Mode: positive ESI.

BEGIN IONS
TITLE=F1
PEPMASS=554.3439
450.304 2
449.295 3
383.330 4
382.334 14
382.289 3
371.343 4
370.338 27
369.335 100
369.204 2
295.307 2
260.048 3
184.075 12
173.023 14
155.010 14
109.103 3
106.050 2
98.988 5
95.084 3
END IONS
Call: Probably LPS 20:0, C26H52NO9P, as [M+H]+. (p = 0.77). Observed at 7.2 min.
Peak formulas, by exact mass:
  382.334 C23H44NO3+
  369.335 C23H45O3+
  155.010 C3H8O5P+

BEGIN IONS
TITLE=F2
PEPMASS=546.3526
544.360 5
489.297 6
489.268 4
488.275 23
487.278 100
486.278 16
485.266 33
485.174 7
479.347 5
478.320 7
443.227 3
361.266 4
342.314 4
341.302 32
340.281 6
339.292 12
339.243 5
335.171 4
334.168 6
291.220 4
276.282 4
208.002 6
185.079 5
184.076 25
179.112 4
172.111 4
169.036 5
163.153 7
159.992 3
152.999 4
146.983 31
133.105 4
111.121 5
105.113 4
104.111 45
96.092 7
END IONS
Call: Probably LPC 18:0, C26H54NO7P, as [M+Na]+. This scan alone may not settle the call. (p = 0.83). Observed at 7.7 min.
Peak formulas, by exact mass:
  489.297 C23H47NaO7P+ (loss of C3H7N)
  488.275 C22H44NNaO7P+ (loss of C4H10)
  487.278 C23H45NaO7P+ (loss of C3H9N)
  479.347 C25H52O6P+ (loss of CH2NNaO)
  341.302 C21H41O3+
  339.292 C21H39O3+
  184.076 C12H10NO+

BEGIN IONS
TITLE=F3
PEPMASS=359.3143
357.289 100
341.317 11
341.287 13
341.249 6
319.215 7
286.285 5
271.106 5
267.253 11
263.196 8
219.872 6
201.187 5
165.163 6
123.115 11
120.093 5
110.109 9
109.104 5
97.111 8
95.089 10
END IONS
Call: Composition C21H43O4+; not identified further. This scan alone may not settle the call. Much of the strong signal is not assigned to this ion. Observed at 7.7 min.

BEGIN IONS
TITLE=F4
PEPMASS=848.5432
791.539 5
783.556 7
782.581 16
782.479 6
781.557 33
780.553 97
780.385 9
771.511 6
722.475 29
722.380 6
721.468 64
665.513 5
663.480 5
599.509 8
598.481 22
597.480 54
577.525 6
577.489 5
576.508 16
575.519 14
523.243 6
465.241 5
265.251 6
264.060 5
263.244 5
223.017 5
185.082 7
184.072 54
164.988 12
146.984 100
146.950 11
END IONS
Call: Ion formula probably C45H80NNaO10P+. Another ion of the same compound would help confirm this. (p = 0.54). Observed at 8.0 min.
Peak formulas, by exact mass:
  783.556 C44H80O9P+ (loss of CNNaO)
  577.525 C37H69O4+
  185.082 C9H13O4+
  146.984 C4H4O4P+
  146.950 C3O5P+

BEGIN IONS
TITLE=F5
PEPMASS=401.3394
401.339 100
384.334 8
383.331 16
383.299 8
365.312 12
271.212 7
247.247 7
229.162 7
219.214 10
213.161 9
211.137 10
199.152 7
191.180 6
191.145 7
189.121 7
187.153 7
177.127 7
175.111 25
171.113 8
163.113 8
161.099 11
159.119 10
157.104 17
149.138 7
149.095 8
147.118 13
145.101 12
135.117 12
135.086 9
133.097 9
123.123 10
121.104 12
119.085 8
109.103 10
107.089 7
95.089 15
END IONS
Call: Composition C27H45O2+; not identified further. Observed at 8.1 min.

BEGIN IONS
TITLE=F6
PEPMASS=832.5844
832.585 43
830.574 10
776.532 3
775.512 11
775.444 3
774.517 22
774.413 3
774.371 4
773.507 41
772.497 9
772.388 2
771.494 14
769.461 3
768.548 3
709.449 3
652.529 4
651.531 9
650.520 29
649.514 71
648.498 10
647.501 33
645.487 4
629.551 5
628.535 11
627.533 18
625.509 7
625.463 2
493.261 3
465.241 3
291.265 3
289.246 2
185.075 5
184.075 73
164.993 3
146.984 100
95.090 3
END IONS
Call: Ion formula probably C46H84NNaO8P+. Likely class: Glycerophospholipids. (p = 0.61). Observed at 8.5 min.
Peak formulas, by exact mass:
  832.585 precursor
  773.507 C43H75NaO8P+ (loss of C3H9N)
  146.984 C4H4O4P+

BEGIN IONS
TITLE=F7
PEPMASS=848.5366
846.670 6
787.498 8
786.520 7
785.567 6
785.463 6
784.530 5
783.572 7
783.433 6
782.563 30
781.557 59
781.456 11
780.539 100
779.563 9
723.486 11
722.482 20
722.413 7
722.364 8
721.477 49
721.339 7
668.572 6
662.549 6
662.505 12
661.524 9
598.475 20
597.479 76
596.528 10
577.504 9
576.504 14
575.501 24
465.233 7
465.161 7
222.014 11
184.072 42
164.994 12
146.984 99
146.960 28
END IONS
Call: Ion formula probably C45H80NNaO10P+. Another ion of the same compound would help confirm this. (p = 0.79). Observed at 8.6 min.
Peak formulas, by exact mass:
  787.498 C43H73NaO9P+ (loss of C2H7NO)
  784.530 C44H76NNaO7P+ (loss of CH2O2 + H2O)
  222.014 C4H10NNaO6P+

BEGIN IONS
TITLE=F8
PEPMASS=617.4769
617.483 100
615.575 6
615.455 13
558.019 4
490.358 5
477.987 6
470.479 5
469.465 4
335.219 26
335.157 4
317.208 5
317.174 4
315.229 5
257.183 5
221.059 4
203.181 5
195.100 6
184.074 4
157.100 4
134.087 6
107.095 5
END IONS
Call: Ion C36H66NaO6+, likely [M+Na]+ of C36H66O6; structure open. This scan alone may not settle the call. (p = 0.80). Observed at 8.6 min.
Peak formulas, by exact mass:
  617.483 precursor
  469.465 C30H61O3+
  315.229 C19H32NaO2+
  203.181 C15H23+

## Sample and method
Source given for the study: animalia
MS platform: maXis
Preparation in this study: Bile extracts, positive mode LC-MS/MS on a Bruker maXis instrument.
Sample metadata: material: bile; method: positive mode LC-MS/MS, maXis
Dataset: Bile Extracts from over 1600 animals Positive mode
